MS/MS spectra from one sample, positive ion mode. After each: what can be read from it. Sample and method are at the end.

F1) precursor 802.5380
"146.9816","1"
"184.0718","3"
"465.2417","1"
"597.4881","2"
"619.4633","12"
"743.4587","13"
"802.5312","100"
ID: Likely the lipid PC 36:5 (C44H78NO8P, [M+Na]+). Observed at 326 s.
Peak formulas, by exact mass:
- 146.9816 C2H5NaO4P+
- 743.4587 C41H69NaO8P+ (C3H9N lost)
- 802.5312 precursor

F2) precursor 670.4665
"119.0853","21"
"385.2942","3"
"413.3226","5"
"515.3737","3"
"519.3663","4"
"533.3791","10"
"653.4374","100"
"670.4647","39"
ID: Likely formula C40H60O7 ([M+NH4]+, ion C40H64NO7+). Observed at 328 s.
Peak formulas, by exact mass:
- 119.0853 C9H11+
- 653.4374 C40H61O7+ (NH3 lost)
- 670.4647 precursor
Candidates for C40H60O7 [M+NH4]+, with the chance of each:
- CCCCCCCCCCCCCCCCCC(=O)OCC(O)C1OC(c2ccc(C)cc2)OC2COC(c3ccc(C)cc3)OC21 30%
- CCCCCCCCCCCCCCCCCC(=O)OCC(O)C1OC(c2ccc(C)c(C)c2)OC2COC(c3ccccc3)OC21 (in silico) 3%
- CCCCCCCCCCCCCCCC(=O)OCC(O)C1OC(c2ccc(CC)cc2)OC2COC(c3ccc(CC)cc3)OC21 (in silico) 3%
- not listed 64%

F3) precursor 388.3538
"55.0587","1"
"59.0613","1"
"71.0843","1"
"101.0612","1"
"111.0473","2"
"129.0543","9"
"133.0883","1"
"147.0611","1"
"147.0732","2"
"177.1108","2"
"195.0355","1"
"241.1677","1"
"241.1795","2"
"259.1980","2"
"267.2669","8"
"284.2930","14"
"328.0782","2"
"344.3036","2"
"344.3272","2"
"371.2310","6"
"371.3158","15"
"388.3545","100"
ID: Ion formula C24H47NNaO+; adduct and structure open. Another ion of the same compound would help confirm this. Observed at 330 s.

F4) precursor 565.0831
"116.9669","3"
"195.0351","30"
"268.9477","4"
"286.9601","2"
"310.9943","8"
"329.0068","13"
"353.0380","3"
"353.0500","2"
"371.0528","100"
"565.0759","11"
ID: Candidate ion formulas, none certain: C27H22N2O8PS+ (score 0.10, explains 100%). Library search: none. Observed at 330 s.

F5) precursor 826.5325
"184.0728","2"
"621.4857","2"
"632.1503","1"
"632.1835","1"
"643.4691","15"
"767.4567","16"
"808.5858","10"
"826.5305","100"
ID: Ion formula C46H78NNaO8P+; adduct and structure open. A better scan would help confirm this. Observed at 331 s.

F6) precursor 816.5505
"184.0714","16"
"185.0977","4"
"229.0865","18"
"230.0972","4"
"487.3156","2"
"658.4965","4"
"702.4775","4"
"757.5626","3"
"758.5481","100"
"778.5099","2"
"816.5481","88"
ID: Tentative composition C47H79NO8P+. Observed at 339 s.
Peak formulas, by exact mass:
- 229.0865 C14H13O3+
- 758.5481 C45H77NO6P+ (C2H2O2 lost)
- 816.5481 precursor

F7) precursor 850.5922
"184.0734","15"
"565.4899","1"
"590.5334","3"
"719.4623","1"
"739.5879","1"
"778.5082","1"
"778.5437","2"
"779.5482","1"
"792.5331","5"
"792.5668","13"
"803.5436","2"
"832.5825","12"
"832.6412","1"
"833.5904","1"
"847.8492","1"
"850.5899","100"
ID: Likely the lipid PC 40:6;O (C48H84NO9P, [M+H]+). Observed at 341 s.
Peak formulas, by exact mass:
- 184.0734 C5H15NO4P+
- 590.5334 C34H72NO6+
- 739.5879 C47H79O6+ (CH6NO3P lost)
- 792.5331 C45H77O9P+•
- 792.5668 C46H81O8P+•
- 803.5436 C46H78NO8P+•
- 832.5825 C48H83NO8P+ (H2O lost)
- 850.5899 precursor

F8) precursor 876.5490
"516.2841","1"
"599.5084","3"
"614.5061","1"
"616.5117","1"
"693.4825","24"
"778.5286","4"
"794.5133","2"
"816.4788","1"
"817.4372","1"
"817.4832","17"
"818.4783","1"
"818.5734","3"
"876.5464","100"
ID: Likely formula C50H80NO8P ([M+Na]+, ion C50H80NNaO8P+). Observed at 344 s.
Peak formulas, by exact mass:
- 516.2841 C27H44NNaO5P+
- 817.4832 C47H71NaO8P+ (C3H9N lost)
- 876.5464 precursor

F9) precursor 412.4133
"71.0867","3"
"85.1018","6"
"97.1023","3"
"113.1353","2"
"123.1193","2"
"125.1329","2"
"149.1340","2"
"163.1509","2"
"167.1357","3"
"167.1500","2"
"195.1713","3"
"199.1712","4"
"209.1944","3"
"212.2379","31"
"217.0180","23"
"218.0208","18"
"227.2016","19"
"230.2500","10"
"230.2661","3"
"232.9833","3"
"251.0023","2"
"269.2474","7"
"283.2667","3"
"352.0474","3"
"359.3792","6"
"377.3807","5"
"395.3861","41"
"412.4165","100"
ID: Tentative composition C26H54NO2+. Observed at 345 s.
Peak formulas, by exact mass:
- 85.1018 C6H13+
- 125.1329 C9H17+
- 212.2379 C14H30N+
- 227.2016 C14H27O2+ (C12H27N lost)
- 269.2474 C17H33O2+ (C9H21N lost)
- 395.3861 C26H51O2+ (NH3 lost)
- 412.4165 precursor

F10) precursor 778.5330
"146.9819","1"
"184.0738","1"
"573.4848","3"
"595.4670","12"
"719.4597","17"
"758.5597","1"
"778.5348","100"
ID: Tentative composition C42H78NNaO8P+. Observed at 346 s.
Peak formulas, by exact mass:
- 146.9819 C2H5NaO4P+
- 719.4597 C39H69NaO8P+ (C3H9N lost)
- 778.5348 precursor

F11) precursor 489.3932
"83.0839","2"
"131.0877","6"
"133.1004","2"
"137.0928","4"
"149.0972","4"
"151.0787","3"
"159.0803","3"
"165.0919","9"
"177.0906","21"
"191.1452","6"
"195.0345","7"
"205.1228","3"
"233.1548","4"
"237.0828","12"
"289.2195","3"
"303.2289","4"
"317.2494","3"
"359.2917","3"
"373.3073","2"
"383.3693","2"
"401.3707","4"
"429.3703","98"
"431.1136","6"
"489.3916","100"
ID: Tentative composition C31H53O4+. A better scan would help confirm this. Observed at 348 s.
Peak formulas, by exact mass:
- 165.0919 C10H13O2+
- 177.0906 C11H13O2+
- 233.1548 C15H21O2+
- 429.3703 C29H49O2+ (C2H4O2 lost)
- 489.3916 precursor

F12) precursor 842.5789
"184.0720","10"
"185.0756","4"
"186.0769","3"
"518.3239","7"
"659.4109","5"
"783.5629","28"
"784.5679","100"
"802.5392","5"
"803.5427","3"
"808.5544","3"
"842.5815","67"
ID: Tentative composition C50H76N5O6+. Another ion of the same compound would help confirm this. Observed at 349 s.

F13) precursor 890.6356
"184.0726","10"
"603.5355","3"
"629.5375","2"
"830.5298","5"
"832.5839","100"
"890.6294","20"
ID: Tentative composition C48H92NO11S+. A better scan would help confirm this. Some main peaks are unassigned, so the spectrum may be mixed. Observed at 364 s.

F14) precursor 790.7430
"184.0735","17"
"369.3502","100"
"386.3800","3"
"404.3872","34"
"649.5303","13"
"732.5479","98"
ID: Tentative composition C54H96NO2+. Observed at 366 s.
Peak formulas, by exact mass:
- 369.3502 C27H45+
- 404.3872 C27H50NO+

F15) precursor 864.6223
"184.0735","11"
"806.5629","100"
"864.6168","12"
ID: Tentative composition C46H88NO13+. The selected precursor is its M+2 isotope peak. Observed at 367 s.

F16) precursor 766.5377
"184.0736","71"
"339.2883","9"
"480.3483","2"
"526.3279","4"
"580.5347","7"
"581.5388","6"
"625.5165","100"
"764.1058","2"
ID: Ion formula C43H77NO8P+; adduct and structure open. Observed at 391 s.

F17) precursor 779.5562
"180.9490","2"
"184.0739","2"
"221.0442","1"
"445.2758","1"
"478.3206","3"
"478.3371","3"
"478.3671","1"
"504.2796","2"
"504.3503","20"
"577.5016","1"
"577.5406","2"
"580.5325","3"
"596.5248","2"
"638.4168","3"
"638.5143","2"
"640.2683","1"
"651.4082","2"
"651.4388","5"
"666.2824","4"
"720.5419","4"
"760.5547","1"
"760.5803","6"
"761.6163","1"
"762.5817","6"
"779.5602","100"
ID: Tentative composition C43H81NaO8P+. Another ion of the same compound would help confirm this. Observed at 402 s.

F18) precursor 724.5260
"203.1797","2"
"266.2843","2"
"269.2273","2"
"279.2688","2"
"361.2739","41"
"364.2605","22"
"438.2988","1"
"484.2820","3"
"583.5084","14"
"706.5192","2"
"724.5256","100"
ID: Tentatively the lipid PE O-36:5 (C41H74NO7P, [M+H]+). Observed at 404 s.
Peak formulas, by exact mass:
- 203.1797 C15H23+
- 266.2843 C18H36N+
- 269.2273 C20H29+
- 279.2688 C19H35O+
- 361.2739 C23H37O3+
- 364.2605 C18H39NO4P+
- 484.2820 C25H43NO6P+
- 583.5084 C39H67O3+ (C2H8NO4P lost)
- 706.5192 C41H73NO6P+ (H2O lost)
- 724.5256 precursor

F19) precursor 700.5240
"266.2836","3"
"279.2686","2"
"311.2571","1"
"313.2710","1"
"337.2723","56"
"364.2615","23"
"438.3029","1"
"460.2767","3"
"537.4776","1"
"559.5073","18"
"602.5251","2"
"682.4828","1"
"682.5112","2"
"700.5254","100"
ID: Tentatively the lipid PE O-34:3 (C39H74NO7P, [M+H]+). Observed at 406 s.
Peak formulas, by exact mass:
- 266.2836 C18H36N+
- 279.2686 C19H35O+
- 337.2723 C21H37O3+
- 559.5073 C37H67O3+ (C2H8NO4P lost)
- 700.5254 precursor

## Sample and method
Source: Mus musculus
Method: positive ion mode
Genotype: db/db diabetic
Material: Plasma
Health: diabetic
Title: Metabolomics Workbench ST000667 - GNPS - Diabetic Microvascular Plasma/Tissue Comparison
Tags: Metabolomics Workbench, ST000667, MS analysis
